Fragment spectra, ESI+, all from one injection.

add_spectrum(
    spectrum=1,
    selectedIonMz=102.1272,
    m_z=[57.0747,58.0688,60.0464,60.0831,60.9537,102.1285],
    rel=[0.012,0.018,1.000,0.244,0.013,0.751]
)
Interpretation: Ion formula probably C6H16N+. RT 6 s.

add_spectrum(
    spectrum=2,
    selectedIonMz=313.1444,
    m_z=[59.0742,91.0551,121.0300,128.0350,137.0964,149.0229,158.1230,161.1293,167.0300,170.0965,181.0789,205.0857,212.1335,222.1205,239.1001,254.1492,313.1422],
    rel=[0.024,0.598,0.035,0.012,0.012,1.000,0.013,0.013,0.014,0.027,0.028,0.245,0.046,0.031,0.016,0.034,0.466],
    label=["","C7H7+","","","","C8H5O3+","","","","","","C12H13O3+","","","","","precursor"]
)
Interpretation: Likely Benzyl butyl phthalate, CCCCOC(=O)c1ccccc1C(=O)OCc1ccccc1 or a close isomer (C19H20O4, [M+H]+). Class: Benzene and substituted derivatives. RT 6 s.
Possible structures for C19H20O4 [M+H]+ (probability): Benzyl butyl phthalate, CCCCOC(=O)c1ccccc1C(=O)OCc1ccccc1 (44%) | not listed (56%)

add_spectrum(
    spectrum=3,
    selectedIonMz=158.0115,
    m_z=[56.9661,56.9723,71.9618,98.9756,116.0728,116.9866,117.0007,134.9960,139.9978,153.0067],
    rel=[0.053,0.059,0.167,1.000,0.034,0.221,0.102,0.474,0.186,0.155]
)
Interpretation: Reads as inorganic or metal-containing ion. RT 8 s.

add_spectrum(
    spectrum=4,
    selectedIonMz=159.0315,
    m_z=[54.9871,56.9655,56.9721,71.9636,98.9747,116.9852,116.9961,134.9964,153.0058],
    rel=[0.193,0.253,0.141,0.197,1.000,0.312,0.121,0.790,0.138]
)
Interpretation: Reads as inorganic or metal-containing ion. RT 9 s.

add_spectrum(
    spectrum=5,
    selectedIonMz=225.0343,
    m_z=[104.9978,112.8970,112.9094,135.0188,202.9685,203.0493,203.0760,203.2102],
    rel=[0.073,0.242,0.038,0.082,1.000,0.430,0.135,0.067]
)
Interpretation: Reads as inorganic or metal-containing ion. RT 22 s.

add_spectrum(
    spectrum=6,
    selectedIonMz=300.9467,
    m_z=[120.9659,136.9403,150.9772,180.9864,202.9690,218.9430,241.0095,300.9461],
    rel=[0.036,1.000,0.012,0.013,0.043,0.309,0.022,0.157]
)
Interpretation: Reads as inorganic or metal-containing ion. RT 22 s.

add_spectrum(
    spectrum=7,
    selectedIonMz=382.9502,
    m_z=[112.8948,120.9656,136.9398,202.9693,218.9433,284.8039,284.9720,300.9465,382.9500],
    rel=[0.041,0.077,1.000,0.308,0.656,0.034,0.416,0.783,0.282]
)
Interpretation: Reads as inorganic or metal-containing ion. RT 22 s.

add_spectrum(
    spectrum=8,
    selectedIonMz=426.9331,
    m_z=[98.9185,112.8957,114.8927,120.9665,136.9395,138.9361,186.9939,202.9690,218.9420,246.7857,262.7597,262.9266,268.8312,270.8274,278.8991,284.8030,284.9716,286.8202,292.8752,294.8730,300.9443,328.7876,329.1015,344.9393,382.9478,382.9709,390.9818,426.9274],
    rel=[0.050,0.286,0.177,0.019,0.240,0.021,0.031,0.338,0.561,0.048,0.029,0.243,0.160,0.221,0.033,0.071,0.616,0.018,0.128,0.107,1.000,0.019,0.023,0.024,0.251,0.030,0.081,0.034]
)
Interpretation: Reads as inorganic or metal-containing ion. RT 23 s.

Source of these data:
Organism or sample type: Mus musculus
Sample metadata: material: plasma; time: 10 months; treatment: maternal Mediterranean high-fat diet, no BPA
Study: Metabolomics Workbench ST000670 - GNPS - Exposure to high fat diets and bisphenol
Keywords: Metabolomics Workbench, ST000670, MS analysis
Accession: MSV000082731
